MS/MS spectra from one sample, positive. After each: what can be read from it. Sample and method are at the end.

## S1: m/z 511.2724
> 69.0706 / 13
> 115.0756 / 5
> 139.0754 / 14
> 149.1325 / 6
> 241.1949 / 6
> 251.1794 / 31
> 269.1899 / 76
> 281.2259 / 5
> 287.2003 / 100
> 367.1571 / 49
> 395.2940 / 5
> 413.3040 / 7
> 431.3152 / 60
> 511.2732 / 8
Tentatively CC1CCC2(OC1)OC1CC3C4CC=C5CC(O)CC(OS(=O)(=O)O)C5(C)C4CCC3(C)C1C2C or a related isomer (C27H42O7S, [M+H]+). Likely class: Steroids and steroid derivatives. Estimated probability 0.50. tR 290 s.
Fragment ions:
- m/z 511.2732 C27H43O7S+ precursor
- m/z 431.3152 C27H43O4+ loss of SO3
- m/z 413.3040 C27H41O3+ loss of H2O4S
- m/z 367.1571 C19H27O5S+
- m/z 287.2003 C19H27O2+
- m/z 281.2259 C21H29+
- m/z 269.1899 C19H25O+
- m/z 251.1794 C19H23+
- m/z 241.1949 C18H25+
- m/z 149.1325 C11H17+
- m/z 139.0754 C8H11O2+
- m/z 115.0756 C6H11O2+
- m/z 69.0706 C5H9+

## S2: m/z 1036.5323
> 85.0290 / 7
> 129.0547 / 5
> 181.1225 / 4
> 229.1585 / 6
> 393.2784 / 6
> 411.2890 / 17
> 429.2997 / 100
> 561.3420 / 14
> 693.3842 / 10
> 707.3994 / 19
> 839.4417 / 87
Tentatively C=C(CCC1(O)OC2CC3C4CC=C5CC(O)CC(OC6OCC(O)C(OC7OCC(O)C(O)C7O)C6OC6OC(C)C(O)C(O)C6O)C5(C)C4CCC3(C)C2C1C)COC1OC(CO)C(O)C(O)C1O or a related isomer (C49H78O22, [M+NH4]+). Estimated probability 0.51. tR 292 s.
Fragment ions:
- m/z 839.4417 C43H67O16+
- m/z 707.3994 C38H59O12+
- m/z 693.3842 C37H57O12+
- m/z 429.2997 C27H41O4+
- m/z 411.2890 C27H39O3+
- m/z 393.2784 C27H37O2+
- m/z 229.1585 C16H21O+
- m/z 181.1225 C11H17O2+
- m/z 129.0547 C6H9O3+
- m/z 85.0290 C4H5O2+

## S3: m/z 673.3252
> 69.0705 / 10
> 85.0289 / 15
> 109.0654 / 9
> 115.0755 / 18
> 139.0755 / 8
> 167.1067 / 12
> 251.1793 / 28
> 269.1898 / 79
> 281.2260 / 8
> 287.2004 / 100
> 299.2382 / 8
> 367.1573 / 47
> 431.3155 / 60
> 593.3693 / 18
Likely formula C33H52O12S ([M+H]+, ion C33H53O12S+). Estimated probability 0.84. tR 292 s.
Fragment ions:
- m/z 593.3693 C33H53O9+ loss of SO3
- m/z 431.3155 C27H43O4+
- m/z 367.1573 C19H27O5S+
- m/z 299.2382 C21H31O+
- m/z 287.2004 C19H27O2+
- m/z 281.2260 C21H29+
- m/z 269.1898 C19H25O+
- m/z 251.1793 C19H23+
- m/z 167.1067 C10H15O2+
- m/z 139.0755 C8H11O2+
- m/z 115.0755 C6H11O2+
- m/z 109.0654 C7H9O+
- m/z 85.0289 C4H5O2+
- m/z 69.0705 C5H9+

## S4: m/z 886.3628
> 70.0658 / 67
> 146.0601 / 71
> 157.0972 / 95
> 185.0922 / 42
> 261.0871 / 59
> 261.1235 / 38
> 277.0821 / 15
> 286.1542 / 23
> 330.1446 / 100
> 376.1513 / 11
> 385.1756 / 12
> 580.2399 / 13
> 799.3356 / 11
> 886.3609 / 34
Low-mass fragments fit 157.0972 C7H13N2O2+, 70.0658 C4H8N+. No confident formula. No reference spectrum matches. tR 297 s.

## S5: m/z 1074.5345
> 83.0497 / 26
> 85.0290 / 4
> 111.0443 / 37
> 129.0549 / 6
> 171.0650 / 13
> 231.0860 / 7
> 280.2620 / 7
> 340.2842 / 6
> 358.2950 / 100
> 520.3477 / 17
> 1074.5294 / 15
Low-mass fragments fit 129.0549 C6H9O3+, 111.0443 C6H7O2+, 83.0497 C5H7O+. No confident formula. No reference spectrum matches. tR 298 s.

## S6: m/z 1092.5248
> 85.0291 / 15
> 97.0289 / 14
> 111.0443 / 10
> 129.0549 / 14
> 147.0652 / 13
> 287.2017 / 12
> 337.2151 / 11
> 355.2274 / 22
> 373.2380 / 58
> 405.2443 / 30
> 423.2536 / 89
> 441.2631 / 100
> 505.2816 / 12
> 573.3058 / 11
Low-mass fragments fit 129.0549 C6H9O3+, 111.0443 C6H7O2+, 97.0289 C5H5O2+, 85.0291 C4H5O2+. No confident formula. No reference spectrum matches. tR 300 s.

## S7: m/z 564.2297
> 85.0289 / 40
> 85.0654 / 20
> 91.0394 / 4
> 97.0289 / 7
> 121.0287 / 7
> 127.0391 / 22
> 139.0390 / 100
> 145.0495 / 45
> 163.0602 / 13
Best ion formula, uncertain: C24H38NO14+. This scan alone may not settle the call. Estimated probability 0.74. tR 300 s.
Fragment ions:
- m/z 163.0602 C6H11O5+
- m/z 145.0495 C6H9O4+
- m/z 139.0390 C7H7O3+
- m/z 127.0391 C6H7O3+
- m/z 121.0287 C7H5O2+
- m/z 97.0289 C5H5O2+
- m/z 91.0394 C3H7O3+
- m/z 85.0654 C5H9O+
- m/z 85.0289 C4H5O2+

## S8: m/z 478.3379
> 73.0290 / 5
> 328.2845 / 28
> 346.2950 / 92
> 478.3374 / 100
Best ion formula, uncertain: C24H48NO8+. This scan alone may not settle the call. Estimated probability 0.72. tR 302 s.
Fragment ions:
- m/z 478.3374 C24H48NO8+ precursor
- m/z 346.2950 C19H40NO4+
- m/z 328.2845 C19H38NO3+
- m/z 73.0290 C3H5O2+

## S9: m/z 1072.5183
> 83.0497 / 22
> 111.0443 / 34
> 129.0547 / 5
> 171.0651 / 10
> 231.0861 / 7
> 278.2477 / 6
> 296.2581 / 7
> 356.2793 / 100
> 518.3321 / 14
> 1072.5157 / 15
Low-mass fragments fit 129.0547 C6H9O3+, 111.0443 C6H7O2+, 83.0497 C5H7O+. No confident formula. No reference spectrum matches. tR 303 s.

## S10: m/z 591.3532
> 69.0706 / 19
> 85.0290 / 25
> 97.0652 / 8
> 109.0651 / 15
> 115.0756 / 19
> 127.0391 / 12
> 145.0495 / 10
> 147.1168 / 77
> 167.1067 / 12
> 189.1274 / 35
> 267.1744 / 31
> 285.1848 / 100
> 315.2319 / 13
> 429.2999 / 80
Likely formula C33H50O9 ([M+H]+, ion C33H51O9+). Likely class: Steroids and steroid derivatives. Estimated probability 0.84. tR 303 s.
Fragment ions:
- m/z 429.2999 C27H41O4+
- m/z 315.2319 C21H31O2+
- m/z 285.1848 C19H25O2+
- m/z 267.1744 C19H23O+
- m/z 189.1274 C13H17O+
- m/z 167.1067 C10H15O2+
- m/z 147.1168 C11H15+
- m/z 145.0495 C6H9O4+
- m/z 127.0391 C6H7O3+
- m/z 115.0756 C6H11O2+
- m/z 109.0651 C7H9O+
- m/z 97.0652 C6H9O+
- m/z 85.0290 C4H5O2+
- m/z 69.0706 C5H9+

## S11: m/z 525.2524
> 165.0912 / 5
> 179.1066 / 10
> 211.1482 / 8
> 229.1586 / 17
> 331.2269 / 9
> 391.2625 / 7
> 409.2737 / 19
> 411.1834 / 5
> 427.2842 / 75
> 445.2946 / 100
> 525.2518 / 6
Likely formula C27H40O8S ([M+H]+, ion C27H41O8S+). Estimated probability 0.71. tR 305 s.
Fragment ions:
- m/z 525.2518 C27H41O8S+ precursor
- m/z 445.2946 C27H41O5+ loss of SO3
- m/z 427.2842 C27H39O4+ loss of H2O4S
- m/z 411.1834 C21H31O6S+
- m/z 331.2269 C21H31O3+
- m/z 229.1586 C16H21O+
- m/z 211.1482 C16H19+
- m/z 179.1066 C11H15O2+
- m/z 165.0912 C10H13O2+

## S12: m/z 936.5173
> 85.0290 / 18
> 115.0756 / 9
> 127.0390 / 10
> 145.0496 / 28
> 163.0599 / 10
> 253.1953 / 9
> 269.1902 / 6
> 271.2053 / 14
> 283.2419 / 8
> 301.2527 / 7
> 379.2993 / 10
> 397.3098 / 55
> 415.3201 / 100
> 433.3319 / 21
Likely formula C45H74O19 ([M+NH4]+, ion C45H78NO19+). Likely class: Steroids and steroid derivatives. Estimated probability 0.84. tR 305 s.
Fragment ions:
- m/z 433.3319 C27H45O4+
- m/z 415.3201 C27H43O3+
- m/z 397.3098 C27H41O2+
- m/z 379.2993 C27H39O+
- m/z 301.2527 C21H33O+
- m/z 283.2419 C21H31+
- m/z 271.2053 C19H27O+
- m/z 269.1902 C19H25O+
- m/z 253.1953 C19H25+
- m/z 163.0599 C6H11O5+
- m/z 145.0496 C6H9O4+
- m/z 127.0390 C6H7O3+
- m/z 115.0756 C6H11O2+
- m/z 85.0290 C4H5O2+

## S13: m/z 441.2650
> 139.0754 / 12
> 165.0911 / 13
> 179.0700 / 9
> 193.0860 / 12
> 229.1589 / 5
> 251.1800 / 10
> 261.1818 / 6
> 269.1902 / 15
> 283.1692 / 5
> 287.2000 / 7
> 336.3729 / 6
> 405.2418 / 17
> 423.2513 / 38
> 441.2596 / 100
Candidate ion formulas, none certain: C27H37O5+ (77% of fragment height). Under C27H37O5+: assigned ions: 423.2513 C27H35O4+, 405.2418 C27H33O3+, 287.2000 C19H27O2+, 283.1692 C19H23O2+, 269.1902 C19H25O+, 251.1800 C19H23+, 229.1589 C16H21O+, 193.0860 C11H13O3+, 179.0700 C10H11O3+, 165.0911 C10H13O2+, 139.0754 C8H11O2+. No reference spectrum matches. tR 307 s.

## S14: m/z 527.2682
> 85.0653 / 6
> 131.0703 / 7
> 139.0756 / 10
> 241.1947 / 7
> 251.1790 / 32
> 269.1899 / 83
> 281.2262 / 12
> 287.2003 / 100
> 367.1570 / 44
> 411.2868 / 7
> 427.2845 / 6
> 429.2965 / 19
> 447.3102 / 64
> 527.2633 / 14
Losses from the precursor: SO3 to 447.3102. Low-mass fragments fit 85.0653 C5H9O+. Candidate ion formulas, none certain: C27H43O8S+ (91% of fragment height). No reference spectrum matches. tR 309 s.

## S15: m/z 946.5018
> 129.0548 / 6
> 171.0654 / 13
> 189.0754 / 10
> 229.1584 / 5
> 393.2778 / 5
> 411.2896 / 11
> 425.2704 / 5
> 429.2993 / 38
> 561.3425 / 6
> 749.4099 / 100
Best ion formula, uncertain: C46H76NO19+. Likely class: Steroids and steroid derivatives. Estimated probability 0.60. tR 309 s.
Fragment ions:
- m/z 749.4099 C40H61O13+
- m/z 561.3425 C32H49O8+
- m/z 429.2993 C27H41O4+
- m/z 425.2704 C27H37O4+
- m/z 411.2896 C27H39O3+
- m/z 393.2778 C27H37O2+
- m/z 229.1584 C16H21O+
- m/z 189.0754 C8H13O5+
- m/z 171.0654 C8H11O4+
- m/z 129.0548 C6H9O3+

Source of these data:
Organism: Albuca bracteata
MS platform: Orbitrap Fusion
This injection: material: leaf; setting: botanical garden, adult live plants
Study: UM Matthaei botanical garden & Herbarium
